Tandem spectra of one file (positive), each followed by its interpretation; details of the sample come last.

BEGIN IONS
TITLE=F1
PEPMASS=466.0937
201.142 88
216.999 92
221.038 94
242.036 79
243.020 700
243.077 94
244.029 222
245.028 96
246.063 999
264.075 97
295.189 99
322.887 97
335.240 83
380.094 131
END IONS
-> Precursor loses C3H2O3 to 380.094. Tentative formulas, best first: C13H25NO15P+ (80% of fragment height). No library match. RT 261 s.

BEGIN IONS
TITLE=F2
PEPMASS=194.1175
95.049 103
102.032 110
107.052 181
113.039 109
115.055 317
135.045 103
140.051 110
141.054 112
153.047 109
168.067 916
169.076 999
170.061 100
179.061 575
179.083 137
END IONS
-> Best ion formula, uncertain: C11H16NO2+. This scan alone may not settle the call. Some main peaks are unassigned, so the spectrum may be mixed. RT 271 s.

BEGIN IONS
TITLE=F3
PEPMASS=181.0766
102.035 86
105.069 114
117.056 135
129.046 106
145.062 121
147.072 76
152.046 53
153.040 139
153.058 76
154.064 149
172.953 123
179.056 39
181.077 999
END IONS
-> Ion formula C12H9N2+; adduct and structure open. RT 295 s.

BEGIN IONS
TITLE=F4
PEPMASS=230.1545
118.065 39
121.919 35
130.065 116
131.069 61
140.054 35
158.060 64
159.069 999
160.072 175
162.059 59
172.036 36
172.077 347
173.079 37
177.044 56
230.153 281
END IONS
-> Ion C15H20NO+, likely [M+H]+ of C15H19NO; structure open. Class: Quinolines and derivatives. This scan alone may not settle the call. RT 300 s.
Possible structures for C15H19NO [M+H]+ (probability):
17% 2-hexyl-1H-quinolin-4-one, CCCCCCc1cc(=O)c2ccccc2[nH]1 (in silico)
4% 2-(2,3-dimethylbutyl)quinoline-4-one, CC(C)C(C)Cc1cc(=O)c2ccccc2[nH]1
4% 2-(4-methylpentan-2-yl)-1H-quinolin-4-one, CC(C)CC(C)c1cc(=O)c2ccccc2[nH]1
75% none of these
Peak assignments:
230.153 precursor
172.077 C11H10NO+ loss of C4H10
158.060 C10H8NO+ loss of C5H12
130.065 C9H8N+

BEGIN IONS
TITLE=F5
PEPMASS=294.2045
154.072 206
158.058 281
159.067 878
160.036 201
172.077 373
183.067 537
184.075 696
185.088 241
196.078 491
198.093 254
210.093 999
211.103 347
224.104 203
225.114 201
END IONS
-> No confident formula. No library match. RT 406 s.

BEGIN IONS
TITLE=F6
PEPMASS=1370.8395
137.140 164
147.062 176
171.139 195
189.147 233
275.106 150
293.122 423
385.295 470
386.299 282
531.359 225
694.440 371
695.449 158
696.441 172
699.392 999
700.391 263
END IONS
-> Ion formula C68H124NO26+; adduct and structure open. Another ion of the same compound would help confirm this. Some main peaks are unassigned, so the spectrum may be mixed. RT 439 s.

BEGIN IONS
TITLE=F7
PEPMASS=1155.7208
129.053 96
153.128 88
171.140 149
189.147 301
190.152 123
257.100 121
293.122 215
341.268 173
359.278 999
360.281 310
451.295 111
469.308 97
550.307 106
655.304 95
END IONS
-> By mass alone: 153.128 C10H17O+. No confident formula. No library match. RT 447 s.

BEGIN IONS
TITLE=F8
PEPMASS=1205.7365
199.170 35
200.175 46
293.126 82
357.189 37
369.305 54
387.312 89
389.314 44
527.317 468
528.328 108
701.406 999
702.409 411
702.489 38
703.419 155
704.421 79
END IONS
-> Best ion formula, uncertain: C54H101N12O18+. RT 453 s.

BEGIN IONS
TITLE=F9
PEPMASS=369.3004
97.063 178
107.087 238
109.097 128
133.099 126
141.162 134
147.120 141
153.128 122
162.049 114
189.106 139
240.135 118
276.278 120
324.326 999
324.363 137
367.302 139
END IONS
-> Best ion formula, uncertain: C22H41O4+. Some main peaks are unassigned, so the spectrum may be mixed. RT 489 s.

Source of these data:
Source given for the study: Homo sapiens
Instrument: maXis
Preparation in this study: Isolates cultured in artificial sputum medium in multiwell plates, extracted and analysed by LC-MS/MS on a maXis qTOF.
Medium: artificial sputum medium
Material: culture
Data set: CF Strains ASM Media
MassIVE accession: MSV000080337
